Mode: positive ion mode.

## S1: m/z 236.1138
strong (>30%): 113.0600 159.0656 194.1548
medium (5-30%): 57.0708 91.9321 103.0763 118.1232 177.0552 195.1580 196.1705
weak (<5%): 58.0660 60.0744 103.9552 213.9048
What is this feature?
Best ion formula, uncertain: C9H18NO6+. RT 86 s.
Assigned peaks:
159.0656 C7H11O4+ loss of C2H7NO2
113.0600 C6H9O2+
103.0763 C5H11O2+
57.0708 C4H9+

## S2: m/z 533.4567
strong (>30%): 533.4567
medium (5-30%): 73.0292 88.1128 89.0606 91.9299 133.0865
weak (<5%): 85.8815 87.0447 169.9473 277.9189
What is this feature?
By mass alone: 89.0606 C4H9O2+, 88.1128 C5H14N+, 87.0447 C4H7O2+, 73.0292 C3H5O2+. Ranked ion formulas (unconfirmed): C29H61N2O6+ (score 0.10, explains 71%). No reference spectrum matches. RT 90 s.

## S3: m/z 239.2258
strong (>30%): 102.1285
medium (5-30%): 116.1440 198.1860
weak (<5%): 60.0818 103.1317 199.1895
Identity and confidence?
By mass alone: 102.1285 C6H16N+. No confident formula. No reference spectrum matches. RT 91 s.

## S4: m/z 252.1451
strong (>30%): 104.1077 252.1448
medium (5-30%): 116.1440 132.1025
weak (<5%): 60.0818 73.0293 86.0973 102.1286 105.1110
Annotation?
Likely formula C10H22NO6 ([M]+, ion C10H22NO6+). RT 94 s.
Assigned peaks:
252.1448 C10H22NO6+ (precursor)
132.1025 C6H14NO2+
116.1440 C7H18N+
104.1077 C5H14NO+
Structure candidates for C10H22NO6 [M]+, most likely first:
C[N+](C)(C)CCOC(=O)C(O)C(O)C(O)CO (in silico), p=0.20
none of these, p=0.80

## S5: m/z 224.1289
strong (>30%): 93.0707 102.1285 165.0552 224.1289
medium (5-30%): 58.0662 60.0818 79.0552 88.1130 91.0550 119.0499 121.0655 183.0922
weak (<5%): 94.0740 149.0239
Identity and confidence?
Composition C12H18NO3+; not identified further. RT 94 s.
Assigned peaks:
224.1289 C12H18NO3+ (precursor)
165.0552 C9H9O3+ loss of C3H9N
121.0655 C8H9O+
119.0499 C8H7O+
93.0707 C7H9+
91.0550 C7H7+
88.1130 C5H14N+
79.0552 C6H7+
60.0818 C3H10N+
58.0662 C3H8N+

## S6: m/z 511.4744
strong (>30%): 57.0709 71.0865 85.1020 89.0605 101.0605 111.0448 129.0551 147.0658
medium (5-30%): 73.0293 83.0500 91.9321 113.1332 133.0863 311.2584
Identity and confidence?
Best ion formula, uncertain: C32H63O4+. Class: Fatty Acyls. RT 96 s.
Assigned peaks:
311.2584 C19H35O3+
147.0658 C6H11O4+
129.0551 C6H9O3+
113.1332 C8H17+
111.0448 C6H7O2+
101.0605 C5H9O2+
85.1020 C6H13+
83.0500 C5H7O+
73.0293 C3H5O2+
71.0865 C5H11+
57.0709 C4H9+

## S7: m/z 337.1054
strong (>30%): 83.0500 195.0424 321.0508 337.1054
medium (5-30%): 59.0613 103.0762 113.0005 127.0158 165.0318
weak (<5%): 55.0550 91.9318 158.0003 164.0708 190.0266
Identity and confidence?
Likely formula C15H22O6 ([M+K]+, ion C15H22KO6+). Another ion of the same compound would help confirm this. RT 102 s.
Assigned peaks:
337.1054 C15H22KO6+ (precursor)
195.0424 C8H12KO3+
165.0318 C7H10KO2+
127.0158 C4H8KO2+
113.0005 C3H6KO2+
103.0762 C5H11O2+
83.0500 C5H7O+

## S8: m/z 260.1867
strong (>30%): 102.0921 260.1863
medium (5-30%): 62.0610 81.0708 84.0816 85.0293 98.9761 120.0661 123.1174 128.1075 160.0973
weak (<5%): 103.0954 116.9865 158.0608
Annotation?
Best ion formula, uncertain: C13H26NO4+. RT 108 s.
Assigned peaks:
260.1863 C13H26NO4+ (precursor)
160.0973 C7H14NO3+
128.1075 C7H14NO+
123.1174 C9H15+
120.0661 C4H10NO3+
102.0921 C5H12NO+
85.0293 C4H5O2+
84.0816 C5H10N+
81.0708 C6H9+
62.0610 C2H8NO+

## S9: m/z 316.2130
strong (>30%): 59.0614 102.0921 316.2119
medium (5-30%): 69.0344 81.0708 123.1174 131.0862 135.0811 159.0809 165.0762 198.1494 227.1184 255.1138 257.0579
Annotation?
Likely formula C16H29NO5 ([M+H]+, ion C16H30NO5+). This scan alone may not settle the call. RT 108 s.
Assigned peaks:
316.2119 C16H30NO5+ (precursor)
198.1494 C11H20NO2+
165.0762 C6H13O5+
159.0809 C11H11O+
135.0811 C9H11O+
131.0862 C10H11+
123.1174 C9H15+
102.0921 C5H12NO+
81.0708 C6H9+
69.0344 C4H5O+
Structure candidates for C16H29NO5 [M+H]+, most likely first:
COC(=O)CCC(=O)OCCN1C(C)(C)CC(O)CC1(C)C, p=0.09
CC1(C)CC(OC(=O)CCCC(=O)O)CC(C)(C)N1CCO (in silico), p=0.03
none of these, p=0.88

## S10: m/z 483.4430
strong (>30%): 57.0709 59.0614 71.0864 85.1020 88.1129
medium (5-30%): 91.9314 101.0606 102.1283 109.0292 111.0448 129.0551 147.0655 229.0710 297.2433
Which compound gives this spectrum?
Likely formula C30H58O4 ([M+H]+, ion C30H59O4+). Class: Fatty Acyls. This scan alone may not settle the call. RT 117 s.
Assigned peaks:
297.2433 C18H33O3+
147.0655 C6H11O4+
129.0551 C6H9O3+
111.0448 C6H7O2+
109.0292 C6H5O2+
101.0606 C5H9O2+
85.1020 C6H13+
71.0864 C5H11+
57.0709 C4H9+
Structure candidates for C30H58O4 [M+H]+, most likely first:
bis(10-methylundecyl) hexanedioate, CC(C)CCCCCCCCCOC(=O)CCCCC(=O)OCCCCCCCCCC(C)C, p=0.21
didodecyl hexanedioate, CCCCCCCCCCCCOC(=O)CCCCC(=O)OCCCCCCCCCCCC, p=0.08
bis(2-ethyldecyl) hexanedioate, CCCCCCCCC(CC)COC(=O)CCCCC(=O)OCC(CC)CCCCCCCC, p=0.04
bis(2-butyloctyl) hexanedioate, CCCCCCC(CCCC)COC(=O)CCCCC(=O)OCC(CCCC)CCCCCC, p=0.04
none of these, p=0.63

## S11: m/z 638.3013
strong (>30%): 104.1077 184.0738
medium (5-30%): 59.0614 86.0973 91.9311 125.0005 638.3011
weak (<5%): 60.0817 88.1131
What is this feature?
By mass alone: 104.1077 C5H14NO+, 86.0973 C5H12N+, 59.0614 C2H7N2+. No confident formula. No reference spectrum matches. RT 120 s.

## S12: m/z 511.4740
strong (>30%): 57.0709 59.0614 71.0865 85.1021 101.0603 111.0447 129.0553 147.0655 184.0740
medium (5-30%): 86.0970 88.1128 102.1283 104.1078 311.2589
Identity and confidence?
By mass alone: 104.1078 C5H14NO+, 102.1283 C6H16N+, 88.1128 C5H14N+, 86.0970 C5H12N+, 85.1021 C6H13+, 71.0865 C5H11+, 59.0614 C2H7N2+, 57.0709 C4H9+. No confident formula. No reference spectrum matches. RT 122 s.

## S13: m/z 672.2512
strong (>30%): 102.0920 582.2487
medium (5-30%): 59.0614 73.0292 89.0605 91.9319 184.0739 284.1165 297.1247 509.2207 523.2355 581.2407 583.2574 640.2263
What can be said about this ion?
Losses from the precursor: CH4O to 640.2263. By mass alone: 89.0605 C4H9O2+, 73.0292 C3H5O2+, 59.0614 C2H7N2+. No confident formula. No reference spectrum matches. RT 123 s.

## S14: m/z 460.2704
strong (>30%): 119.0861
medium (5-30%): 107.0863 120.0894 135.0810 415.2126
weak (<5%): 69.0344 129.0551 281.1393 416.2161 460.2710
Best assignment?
Losses from the precursor: C2H7N to 415.2126. By mass alone: 119.0861 C9H11+, 107.0863 C8H11+. No confident formula. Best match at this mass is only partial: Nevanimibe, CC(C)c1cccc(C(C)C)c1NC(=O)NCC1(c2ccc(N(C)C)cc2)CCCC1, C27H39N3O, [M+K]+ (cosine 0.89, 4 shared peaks). RT 127 s.

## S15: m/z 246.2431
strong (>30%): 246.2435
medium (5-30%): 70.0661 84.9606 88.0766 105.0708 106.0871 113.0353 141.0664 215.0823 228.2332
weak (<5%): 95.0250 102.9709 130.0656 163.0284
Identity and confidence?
Best ion formula, uncertain: C14H32NO2+. RT 127 s.

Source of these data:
Source: Homo sapiens
Mass spectrometer: Q-Exactive
Preparation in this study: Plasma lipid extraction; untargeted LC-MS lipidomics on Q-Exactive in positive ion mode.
Material: plasma
Clinical group: early-stage lung cancer
Method: positive mode LC-MS, Q-Exactive
Dataset: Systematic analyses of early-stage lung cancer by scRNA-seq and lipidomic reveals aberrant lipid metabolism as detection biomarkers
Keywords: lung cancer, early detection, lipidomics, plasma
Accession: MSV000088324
